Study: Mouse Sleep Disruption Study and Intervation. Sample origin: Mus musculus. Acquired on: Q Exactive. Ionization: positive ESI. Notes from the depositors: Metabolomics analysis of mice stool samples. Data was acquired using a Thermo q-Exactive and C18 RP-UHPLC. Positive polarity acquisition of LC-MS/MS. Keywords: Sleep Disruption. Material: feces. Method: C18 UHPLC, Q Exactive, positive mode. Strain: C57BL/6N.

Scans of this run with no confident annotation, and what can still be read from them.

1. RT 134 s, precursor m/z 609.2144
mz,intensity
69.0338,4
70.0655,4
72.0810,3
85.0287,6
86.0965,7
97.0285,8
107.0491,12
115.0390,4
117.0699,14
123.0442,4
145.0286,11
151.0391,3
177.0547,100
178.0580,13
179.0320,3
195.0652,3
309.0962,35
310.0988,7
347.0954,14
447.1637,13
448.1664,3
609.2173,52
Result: Candidate ion formulas, none certain: C24H37N2O16+, score 0.20. Neutral losses: C6H10O5 to 447.1637. By mass alone: 117.0699 C9H9+, 97.0285 C5H5O2+, 86.0965 C5H12N+, 85.0287 C4H5O2+.

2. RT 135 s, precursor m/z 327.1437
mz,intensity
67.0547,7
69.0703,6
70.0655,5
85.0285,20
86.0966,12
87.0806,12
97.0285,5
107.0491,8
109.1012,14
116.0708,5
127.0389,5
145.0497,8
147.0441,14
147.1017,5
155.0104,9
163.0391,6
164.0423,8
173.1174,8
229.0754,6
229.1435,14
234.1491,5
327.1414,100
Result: By mass alone: 147.1017 C7H15O3+, 116.0708 C5H10NO2+, 109.1012 C8H13+, 97.0285 C5H5O2+, 87.0806 C5H11O+, 86.0966 C5H12N+, 85.0285 C4H5O2+, 70.0655 C4H8N+, 69.0703 C5H9+, 67.0547 C5H7+. Possible markers: 86.0966 (leucine or isoleucine immonium), 70.0655 (proline immonium).

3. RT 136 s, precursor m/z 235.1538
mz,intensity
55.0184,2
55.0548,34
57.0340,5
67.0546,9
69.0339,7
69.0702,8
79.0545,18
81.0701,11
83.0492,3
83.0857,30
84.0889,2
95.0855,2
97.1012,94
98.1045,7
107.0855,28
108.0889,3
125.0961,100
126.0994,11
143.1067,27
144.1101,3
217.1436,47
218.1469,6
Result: Tentatively the lipid MG 8:0;O (C11H22O5, [M+H]+).
Peak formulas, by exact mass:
- 217.1436: C11H21O4+ (H2O lost)
- 143.1067: C8H15O2+ (C3H8O3 lost)
- 125.0961: C8H13O+
- 107.0855: C8H11+
- 97.1012: C7H13+
- 83.0857: C6H11+
- 81.0701: C6H9+
- 79.0545: C6H7+
- 69.0702: C5H9+
- 69.0339: C4H5O+
- 67.0546: C5H7+
- 57.0340: C3H5O+
- 55.0548: C4H7+
